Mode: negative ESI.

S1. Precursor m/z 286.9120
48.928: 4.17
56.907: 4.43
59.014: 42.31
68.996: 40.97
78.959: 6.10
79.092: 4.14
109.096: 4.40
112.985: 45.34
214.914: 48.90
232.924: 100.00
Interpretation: Reads as inorganic or metal-containing ion. Eluted at 11.7 min. Collision energy 35.

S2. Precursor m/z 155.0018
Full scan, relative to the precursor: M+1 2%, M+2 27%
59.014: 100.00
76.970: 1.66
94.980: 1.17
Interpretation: Best ion formula, uncertain: C3H7O5S-. This spectrum alone may not be enough to confirm it. Eluted at 11.8 min. Collision energy 35.
Chance of each structure for C3H8O5S [M-H]-: LLQ, O=S(=O)(O)CC(O)CO: 0.45; 2,2-dihydroxypropane-1-sulfonic acid, CC(O)(O)CS(=O)(=O)O: 0.03; other: 0.52
Assigned peaks: 59.014 C2H3O2- (CH4O3S lost)

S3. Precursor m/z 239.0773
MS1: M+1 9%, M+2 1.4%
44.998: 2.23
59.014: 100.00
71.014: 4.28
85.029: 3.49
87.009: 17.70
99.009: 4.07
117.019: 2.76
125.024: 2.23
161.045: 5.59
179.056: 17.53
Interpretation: [M+CH3COO]- of C6H12O6; probably myo-Inositol, OC1C(O)C(O)C(O)C(O)C1O or a near isomer. Class: Organooxygen compounds. Eluted at 11.9 min. Collision energy 35.
Chance of each structure for C6H12O6 [M+CH3COO]-: myo-Inositol, OC1C(O)C(O)C(O)C(O)C1O: 0.71; other: 0.29
Assigned peaks: 179.056 C6H11O6- (C2H4O2 lost); 161.045 C6H9O5- (C2H6O3 lost); 99.009 C4H3O3-; 87.009 C3H3O3-; 71.014 C3H3O2-; 59.014 C2H3O2-

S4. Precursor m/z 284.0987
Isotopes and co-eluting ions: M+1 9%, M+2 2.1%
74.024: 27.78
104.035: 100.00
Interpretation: Likely formula C9H19NO9 ([M-H]-, ion C9H18NO9-). Eluted at 11.9 min. Collision energy 35.
Chance of each structure: NC(CO)C(=O)OC(O)C(O)C(O)C(O)C(O)CO as [M-H]- (in silico): 0.16; NC(CO)C(=O)OCC(O)C(O)C(O)CO as [M+HCOO]-: 0.07; other: 0.77
Assigned peaks: 104.035 C3H6NO3-; 74.024 C2H4NO2-

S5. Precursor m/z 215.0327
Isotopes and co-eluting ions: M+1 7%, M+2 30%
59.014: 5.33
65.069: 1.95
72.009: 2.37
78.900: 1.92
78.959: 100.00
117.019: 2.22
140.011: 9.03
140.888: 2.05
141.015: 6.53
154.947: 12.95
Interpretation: Likely formula C5H13O7P ([M-H]-, ion C5H12O7P-). Class: Organic phosphoric acids and derivatives. Eluted at 12.0 min. Collision energy 35.
Chance of each structure for C5H13O7P [M-H]-: 2-C-Methylerythritol 4-phosphate, CC(O)(CO)C(O)COP(=O)(O)O: 0.44; 2,3-dihydroxypropyl 2-hydroxyethyl hydrogen phosphate, O=P(O)(OCCO)OCC(O)CO: 0.10; [2-hydroxy-3-(2-hydroxyethoxy)propyl] dihydrogen phosphate, O=P(O)(O)OCC(O)COCCO: 0.05; other: 0.41
Assigned peaks: 78.959 O3P-; 59.014 C2H3O2-

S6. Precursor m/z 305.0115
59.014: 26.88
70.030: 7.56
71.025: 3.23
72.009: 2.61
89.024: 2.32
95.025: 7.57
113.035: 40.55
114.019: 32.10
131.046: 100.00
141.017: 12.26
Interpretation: Fragments with one fitting formula: 95.025 C4H3N2O-, 70.030 C3H4NO-, 59.014 C2H3O2-. Candidate ion formulas, none certain: C8H10N4O5PS- 0.28; C9H10ClN4O4S- 0.10. Eluted at 12.0 min. Collision energy 35.

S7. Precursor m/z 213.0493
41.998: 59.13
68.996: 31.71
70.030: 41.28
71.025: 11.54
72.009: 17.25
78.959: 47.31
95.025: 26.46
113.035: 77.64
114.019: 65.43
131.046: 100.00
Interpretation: Tentatively Glutamine, NC(=O)CCC(N)C(=O)O (C5H10N2O3, [M-H+HCOONa]-). This ion alone may not settle the call. Eluted at 12.1 min. Collision energy 35.
Assigned peaks: 131.046 C4H7N2O3- (C2H3NaO2 lost); 114.019 C4H4NO3- (C2H6NNaO2 lost); 113.035 C4H5N2O2-; 95.025 C4H3N2O-; 72.009 C2H2NO2-; 71.025 C2H3N2O-; 70.030 C3H4NO-; 68.996 CH2NaO2-; 41.998 CNO-

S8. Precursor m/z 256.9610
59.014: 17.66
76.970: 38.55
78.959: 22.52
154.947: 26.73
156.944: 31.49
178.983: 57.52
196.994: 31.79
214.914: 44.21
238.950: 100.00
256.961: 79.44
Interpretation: Reads as inorganic or metal-containing ion. Eluted at 12.2 min. Collision energy 35.

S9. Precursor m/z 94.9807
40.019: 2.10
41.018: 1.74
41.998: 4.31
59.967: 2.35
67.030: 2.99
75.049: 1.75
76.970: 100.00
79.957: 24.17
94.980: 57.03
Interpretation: Reads as inorganic or metal-containing ion. Eluted at 12.3 min. Collision energy 35.

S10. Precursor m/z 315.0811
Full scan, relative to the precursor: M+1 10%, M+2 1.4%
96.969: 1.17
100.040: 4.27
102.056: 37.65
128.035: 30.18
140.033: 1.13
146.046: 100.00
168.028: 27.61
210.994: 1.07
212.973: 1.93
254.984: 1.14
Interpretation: Fragments with one fitting formula: 146.046 C5H8NO4-, 128.035 C5H6NO3-, 102.056 C4H8NO2-. Eluted at 12.4 min. Collision energy 35.

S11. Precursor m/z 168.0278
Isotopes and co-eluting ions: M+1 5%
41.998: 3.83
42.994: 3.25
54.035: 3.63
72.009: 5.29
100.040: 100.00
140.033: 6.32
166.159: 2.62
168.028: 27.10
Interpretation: Likely glutamic acid, NC(CCC(=O)O)C(=O)O (C5H9NO4, [M+Na-2H]-). This ion alone may not settle the call. Eluted at 12.4 min. Collision energy 35.
Assigned peaks: 168.028 C5H7NNaO4- (precursor); 140.033 C4H7NNaO3- (CO lost); 100.040 C4H6NO2- (CHNaO2 lost); 72.009 C2H2NO2- (C3H5NaO2 lost)

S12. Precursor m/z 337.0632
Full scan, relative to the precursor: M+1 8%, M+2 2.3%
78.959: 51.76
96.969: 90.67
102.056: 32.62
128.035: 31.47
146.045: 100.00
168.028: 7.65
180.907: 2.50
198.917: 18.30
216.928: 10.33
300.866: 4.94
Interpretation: Fragments with one fitting formula: 146.045 C5H8NO4-, 128.035 C5H6NO3-, 102.056 C4H8NO2-. Eluted at 12.4 min. Collision energy 35.

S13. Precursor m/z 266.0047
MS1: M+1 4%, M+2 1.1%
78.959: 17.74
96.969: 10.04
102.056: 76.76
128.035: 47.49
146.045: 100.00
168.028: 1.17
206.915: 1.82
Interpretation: Best ion formula, uncertain: C5H10NNaO8P-. Class: Carboxylic acids and derivatives. This ion alone may not settle the call. Eluted at 12.4 min. Collision energy 35.
Assigned peaks: 146.045 C5H8NO4-; 128.035 C5H6NO3-; 102.056 C4H8NO2-; 96.969 H2O4P-; 78.959 O3P-

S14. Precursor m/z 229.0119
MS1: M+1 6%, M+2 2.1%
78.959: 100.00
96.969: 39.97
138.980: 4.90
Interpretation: Tentatively Ribose-5-phosphate, O=CC(O)C(O)C(O)COP(=O)(O)O (C5H11O8P, [M-H]-). Eluted at 12.4 min. Collision energy 35.
Chance of each structure for C5H11O8P [M-H]-: Ribose-5-phosphate, O=CC(O)C(O)C(O)COP(=O)(O)O: 0.59; Ribose 5-phosphate, O=P(O)(O)OCC1OC(O)C(O)C1O: 0.08; other: 0.33
Assigned peaks: 138.980 C2H4O5P- (C3H6O3 lost); 96.969 H2O4P-; 78.959 O3P-

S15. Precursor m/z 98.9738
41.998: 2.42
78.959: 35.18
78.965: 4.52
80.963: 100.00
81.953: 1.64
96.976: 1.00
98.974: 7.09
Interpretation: Reads as inorganic or metal-containing ion. This scan alone may not settle the call. Eluted at 12.5 min. Collision energy 35.

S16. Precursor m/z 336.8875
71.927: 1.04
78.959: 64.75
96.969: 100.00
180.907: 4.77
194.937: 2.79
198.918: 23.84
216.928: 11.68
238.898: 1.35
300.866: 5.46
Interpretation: Reads as inorganic or metal-containing ion. Eluted at 12.7 min. Collision energy 35.

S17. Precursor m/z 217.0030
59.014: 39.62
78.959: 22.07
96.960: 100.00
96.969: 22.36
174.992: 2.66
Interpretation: Reads as inorganic or metal-containing ion. The spectrum may be mixed. Eluted at 12.9 min. Collision energy 35.

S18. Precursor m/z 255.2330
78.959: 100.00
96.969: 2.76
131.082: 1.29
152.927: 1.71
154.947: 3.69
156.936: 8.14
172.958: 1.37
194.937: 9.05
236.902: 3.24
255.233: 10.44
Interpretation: Best ion formula, uncertain: C16H31O2-. Much of the strong signal is not assigned to this ion. The spectrum may be mixed. Eluted at 13.2 min. Collision energy 35.

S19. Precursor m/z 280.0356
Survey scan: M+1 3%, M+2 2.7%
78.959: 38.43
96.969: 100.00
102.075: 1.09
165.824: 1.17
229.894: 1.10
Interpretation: Candidate ion formulas, none certain: C5H16NO8P2- 0.83. Under C5H16NO8P2-: peaks explained: 96.969 H2O4P-, 78.959 O3P-. Eluted at 13.2 min. Collision energy 35.

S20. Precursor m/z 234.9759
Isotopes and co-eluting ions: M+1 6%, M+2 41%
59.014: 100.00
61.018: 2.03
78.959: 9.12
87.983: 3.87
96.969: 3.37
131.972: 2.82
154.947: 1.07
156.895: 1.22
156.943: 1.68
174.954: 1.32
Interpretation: Fragments with one fitting formula: 59.014 C2H3O2-. Candidate ion formulas, none certain: C6H4ClN2O6- 0.24. Eluted at 13.5 min. Collision energy 35.

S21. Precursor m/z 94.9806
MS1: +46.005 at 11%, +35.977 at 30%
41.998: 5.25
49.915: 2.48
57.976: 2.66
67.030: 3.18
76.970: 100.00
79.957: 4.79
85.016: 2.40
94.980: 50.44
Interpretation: Reads as inorganic or metal-containing ion. Eluted at 13.6 min. Collision energy 35.

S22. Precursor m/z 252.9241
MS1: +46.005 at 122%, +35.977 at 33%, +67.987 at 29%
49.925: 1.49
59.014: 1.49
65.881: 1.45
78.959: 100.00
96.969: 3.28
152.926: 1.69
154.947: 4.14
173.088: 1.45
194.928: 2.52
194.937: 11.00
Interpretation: Reads as inorganic or metal-containing ion. Eluted at 13.9 min. Collision energy 35.

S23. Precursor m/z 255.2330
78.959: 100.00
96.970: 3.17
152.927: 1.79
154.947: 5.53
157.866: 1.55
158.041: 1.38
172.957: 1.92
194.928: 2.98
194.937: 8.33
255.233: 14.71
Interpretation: Best ion formula, uncertain: C16H31O2-. Much of the strong signal is not assigned to this ion. The spectrum may be mixed. Eluted at 14.0 min. Collision energy 35.

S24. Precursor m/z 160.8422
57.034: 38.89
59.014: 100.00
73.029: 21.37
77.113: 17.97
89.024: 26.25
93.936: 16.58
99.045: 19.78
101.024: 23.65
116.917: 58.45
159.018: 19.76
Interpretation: Unknown. Eluted at 14.2 min. Collision energy 35.

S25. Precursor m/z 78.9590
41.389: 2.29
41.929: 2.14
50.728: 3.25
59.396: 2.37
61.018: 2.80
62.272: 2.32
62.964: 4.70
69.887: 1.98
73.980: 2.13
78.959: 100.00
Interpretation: Reads as inorganic or metal-containing ion. Eluted at 14.7 min. Collision energy 35.

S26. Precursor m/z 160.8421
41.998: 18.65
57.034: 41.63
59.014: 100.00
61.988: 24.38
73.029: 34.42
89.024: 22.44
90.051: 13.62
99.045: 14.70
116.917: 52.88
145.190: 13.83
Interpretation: Unknown. The spectrum may be mixed. Eluted at 14.8 min. Collision energy 35.

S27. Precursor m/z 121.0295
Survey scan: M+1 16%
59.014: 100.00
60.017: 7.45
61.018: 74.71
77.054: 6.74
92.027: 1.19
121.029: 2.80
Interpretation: Likely formula C7H6O2 ([M-H]-, ion C7H5O2-). Eluted at 14.9 min. Collision energy 35.

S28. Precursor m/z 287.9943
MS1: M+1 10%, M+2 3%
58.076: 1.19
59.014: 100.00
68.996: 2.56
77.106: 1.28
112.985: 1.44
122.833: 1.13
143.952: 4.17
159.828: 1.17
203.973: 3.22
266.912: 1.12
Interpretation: Fragments with one fitting formula: 59.014 C2H3O2-. Candidate ion formulas, none certain: C8H8N3O5P2- 0.45. Eluted at 15.0 min. Collision energy 35.

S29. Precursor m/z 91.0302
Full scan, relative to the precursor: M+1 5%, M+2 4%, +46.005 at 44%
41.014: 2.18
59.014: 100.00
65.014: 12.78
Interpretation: Composition C5H3N2-; not identified further. This scan alone may not settle the call. Much of the strong signal is not assigned to this ion. Eluted at 15.0 min. Collision energy 35.

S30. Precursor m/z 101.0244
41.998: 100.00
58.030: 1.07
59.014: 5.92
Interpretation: Best ion formula, uncertain: C4H5O3-. Much of the strong signal is not assigned to this ion. The spectrum may be mixed. Eluted at 15.1 min. Collision energy 35.

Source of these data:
Organism or sample type: Homo sapiens
Mass spectrometer: Thermo Orbitrap Fusion Lumos Tribrid
Preparation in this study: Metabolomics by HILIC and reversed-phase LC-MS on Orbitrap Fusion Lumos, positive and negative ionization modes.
This injection: material: CAR-T cells; treatment: untreated control; method: HILIC negative mode; health: leukemia, short-term responder to CD19 CAR T therapy
Study: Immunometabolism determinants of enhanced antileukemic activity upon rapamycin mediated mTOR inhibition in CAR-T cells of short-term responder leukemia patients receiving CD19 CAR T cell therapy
